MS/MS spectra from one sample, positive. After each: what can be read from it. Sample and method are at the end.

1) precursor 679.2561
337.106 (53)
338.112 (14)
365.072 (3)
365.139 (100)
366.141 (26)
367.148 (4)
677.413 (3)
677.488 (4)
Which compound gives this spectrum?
Tentative formulas, best first: C33H43O15+ (86% of fragment height). It comes off at 8.2 min.

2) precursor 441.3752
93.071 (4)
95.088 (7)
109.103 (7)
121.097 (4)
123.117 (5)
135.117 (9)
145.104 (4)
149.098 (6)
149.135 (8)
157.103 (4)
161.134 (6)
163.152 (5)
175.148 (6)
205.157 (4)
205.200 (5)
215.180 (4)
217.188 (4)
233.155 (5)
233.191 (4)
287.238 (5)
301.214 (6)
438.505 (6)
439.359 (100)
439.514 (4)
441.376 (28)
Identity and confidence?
Ion C30H49O2+, likely [M+H]+ of C30H48O2; structure open. It comes off at 9.1 min.

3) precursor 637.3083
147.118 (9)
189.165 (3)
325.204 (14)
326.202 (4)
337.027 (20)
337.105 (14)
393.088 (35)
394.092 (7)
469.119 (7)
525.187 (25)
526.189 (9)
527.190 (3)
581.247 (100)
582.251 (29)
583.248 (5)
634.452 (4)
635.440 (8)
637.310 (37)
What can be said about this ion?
Mass differences fit C4H8 to 581.247. Tentative formulas, best first: C29H49O15+ (86% of fragment height). It comes off at 8.3 min.

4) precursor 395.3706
81.071 (20) C6H9+
93.071 (13) C7H9+
95.087 (26) C7H11+
97.103 (7) C7H13+
105.071 (27) C8H9+
107.087 (23) C8H11+
109.102 (25) C8H13+
111.117 (8) C8H15+
117.070 (17) C9H9+
119.087 (17) C9H11+
121.103 (11) C9H13+
123.118 (7) C9H15+
131.086 (26) C10H11+
133.103 (41) C10H13+
135.118 (15) C10H15+
143.084 (12) C11H11+
145.102 (100) C11H13+
146.106 (14)
147.117 (45) C11H15+
149.133 (9) C11H17+
157.103 (21) C12H13+
159.118 (76) C12H15+
160.125 (8)
161.134 (20) C12H17+
171.116 (7) C13H15+
173.133 (27) C13H17+
175.149 (10) C13H19+
185.133 (19) C14H17+
187.149 (9) C14H19+
199.150 (17) C15H19+
213.166 (19) C16H21+
227.182 (8) C17H23+
241.197 (14) C18H25+
255.213 (13) C19H27+
275.276 (6) C20H35+
395.371 (75) precursor
Which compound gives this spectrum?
Ion C29H47+, likely [M+H-2H2O]+ of C29H50O2; structure open. It comes off at 7.9 min.

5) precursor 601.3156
159.020 (1)
177.030 (2)
179.070 (12)
180.074 (1)
197.080 (1)
213.033 (1)
215.045 (1)
241.026 (1)
253.142 (1)
259.036 (14)
260.040 (1)
287.103 (1)
315.099 (36)
316.102 (6)
333.109 (1)
369.109 (1)
371.127 (1)
397.105 (2)
415.117 (1)
427.188 (2) C19H33NaO7P+
443.184 (3) C19H33NaO8P+
445.198 (2)
453.165 (1)
471.178 (9) C20H33NaO9P+
472.185 (2)
489.188 (1)
499.247 (10)
500.249 (3)
501.262 (5)
502.270 (1)
527.242 (15) C24H41NaO9P+ loss of C4H10O
528.244 (5)
529.251 (1)
545.251 (16) C24H43NaO10P+ loss of C4H8
546.256 (4)
601.315 (100) precursor
What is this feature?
Ion C28H51NaO10P+, likely [M+Na]+ of C28H51O10P; structure open. A better scan would help confirm this. It comes off at 8.2 min.

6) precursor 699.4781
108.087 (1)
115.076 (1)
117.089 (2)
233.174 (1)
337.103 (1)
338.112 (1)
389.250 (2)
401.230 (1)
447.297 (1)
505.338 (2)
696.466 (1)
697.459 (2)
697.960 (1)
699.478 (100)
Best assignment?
Tentative composition C38H69NO8P+. The selected precursor is its M+1 isotope peak. It comes off at 9.0 min.

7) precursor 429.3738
81.069 (4) C6H9+
95.085 (8) C7H11+
107.086 (6) C8H11+
109.101 (9) C8H13+
111.116 (6) C8H15+
119.086 (3) C9H11+
121.100 (4) C9H13+
123.115 (4) C9H15+
131.086 (4) C10H11+
133.101 (5) C10H13+
135.118 (7) C10H15+
143.084 (4) C11H11+
145.102 (6) C11H13+
147.117 (7) C11H15+
149.096 (5) C10H13O+
149.134 (6) C11H17+
157.101 (8) C12H13+
159.117 (10) C12H15+
161.097 (4) C11H13O+
163.113 (6) C11H15O+
163.150 (6) C12H19+
173.133 (5) C13H17+
175.112 (22) C12H15O+
177.127 (4) C12H17O+
185.131 (6) C14H17+
189.127 (4) C13H17O+
199.148 (4) C15H19+
215.139 (3)
229.160 (4) C16H21O+
253.197 (4)
275.273 (3) C20H35+
393.354 (10) C29H45+ loss of 2 H2O
394.356 (5)
411.363 (28) C29H47O+ loss of H2O
412.371 (6)
429.373 (100) precursor
What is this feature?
Tentatively CCC(CCC(C)C1CCC2C3C(=O)C=C4CC(O)CCC4(C)C3CCC12C)C(C)C or a related isomer (C29H48O2, [M+H]+). It comes off at 9.4 min.
Candidates for C29H48O2 [M+H]+, with the chance of each: CCC(CCC(C)C1CCC2C3C(=O)C=C4CC(O)CCC4(C)C3CCC12C)C(C)C (24%); 6alpha-hydroxystigmast-4-en-3-one, CCC(CCC(C)C1CCC2C3CC(O)C4=CC(=O)CCC4(C)C3CCC12C)C(C)C (10%); CCC(CCC(C)C1CCC2C3C(C=O)=C4CC(O)CCC4(C)C3CCC12C)C(C)C (5%); not listed (61%)

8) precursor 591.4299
411.365 (100) C29H47O+
412.369 (30)
413.372 (4)
429.378 (3)
589.432 (43)
591.438 (3)
What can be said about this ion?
Ion C35H59O7+, likely [M+H]+ of C35H58O7; structure open. A better scan would help confirm this. It comes off at 8.0 min.
Candidates for C35H58O7 [M+H]+, with the chance of each: CCC(CCC(C)C1CCC2C3C(=O)C=C4CC(OC5OC(CO)C(O)C(O)C5O)CCC4(C)C3CCC12C)C(C)C (43%); not listed (57%)

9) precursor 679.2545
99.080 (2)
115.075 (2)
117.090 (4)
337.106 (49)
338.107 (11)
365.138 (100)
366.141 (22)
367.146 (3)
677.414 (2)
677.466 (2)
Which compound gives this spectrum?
Tentative formulas, best first: C40H39O10+ (83% of fragment height). It comes off at 9.0 min.

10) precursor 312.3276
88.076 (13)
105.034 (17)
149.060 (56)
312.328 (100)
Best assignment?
Composition C20H42NO+; not identified further. A better scan would help confirm this. It comes off at 8.9 min.

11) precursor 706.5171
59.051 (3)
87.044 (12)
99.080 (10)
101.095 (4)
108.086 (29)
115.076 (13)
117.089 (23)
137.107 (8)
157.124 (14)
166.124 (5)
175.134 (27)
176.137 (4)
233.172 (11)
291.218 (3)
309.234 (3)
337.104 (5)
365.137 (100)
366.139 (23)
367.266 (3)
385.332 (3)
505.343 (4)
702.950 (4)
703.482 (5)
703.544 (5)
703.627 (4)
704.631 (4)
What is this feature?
Tentative composition C41H73NO6P+. This ion alone may not settle the call. It comes off at 9.2 min.

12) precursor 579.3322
145.005 (3)
152.997 (8) C3H6O5P+
162.980 (8) C4H4O5P+
180.991 (47) C4H6O6P+
181.995 (3)
191.011 (3)
199.001 (8)
207.005 (2)
216.992 (7) C7H6O6P+
219.005 (8)
235.002 (35)
236.006 (3)
237.053 (10)
244.986 (19) C8H6O7P+
245.987 (3)
262.997 (100)
264.001 (10)
275.071 (3)
281.007 (5)
291.064 (5)
293.113 (3)
319.059 (16)
337.069 (5) C12H18O9P+
375.123 (5)
393.135 (5) C16H26O9P+
449.195 (9) C20H34O9P+
576.421 (3)
577.380 (2)
Identity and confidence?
Ion C28H52O10P+, likely [M+H]+ of C28H51O10P; structure open. A better scan would help confirm this. It comes off at 8.2 min.
Candidates for C28H51O10P [M+H]+, with the chance of each: CCCCOC(=O)CC(C(=O)OCCCC)P(=O)(OCCCC)C(CC(=O)OCCCC)C(=O)OCCCC (in silico) (13%); not listed (87%)

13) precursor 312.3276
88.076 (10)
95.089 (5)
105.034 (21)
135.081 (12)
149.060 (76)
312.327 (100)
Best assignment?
Composition C20H42NO+; not identified further. A better scan would help confirm this. It comes off at 8.9 min.

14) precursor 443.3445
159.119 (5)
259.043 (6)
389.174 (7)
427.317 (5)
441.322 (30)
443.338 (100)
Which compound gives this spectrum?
Tentative composition C29H45O3+. The selected precursor is its M+2 isotope peak. It comes off at 8.1 min.

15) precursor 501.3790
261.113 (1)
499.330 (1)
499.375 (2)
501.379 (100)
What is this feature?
Tentative composition C26H54NaO7+. This ion alone may not settle the call. It comes off at 8.1 min.

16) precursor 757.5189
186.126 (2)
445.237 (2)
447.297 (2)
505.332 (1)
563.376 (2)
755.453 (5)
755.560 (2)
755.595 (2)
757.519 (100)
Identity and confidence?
Tentative composition C43H75NaO7P+. This ion alone may not settle the call. It comes off at 9.3 min.

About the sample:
Source: Homo sapiens
MS platform: maXis
Preparation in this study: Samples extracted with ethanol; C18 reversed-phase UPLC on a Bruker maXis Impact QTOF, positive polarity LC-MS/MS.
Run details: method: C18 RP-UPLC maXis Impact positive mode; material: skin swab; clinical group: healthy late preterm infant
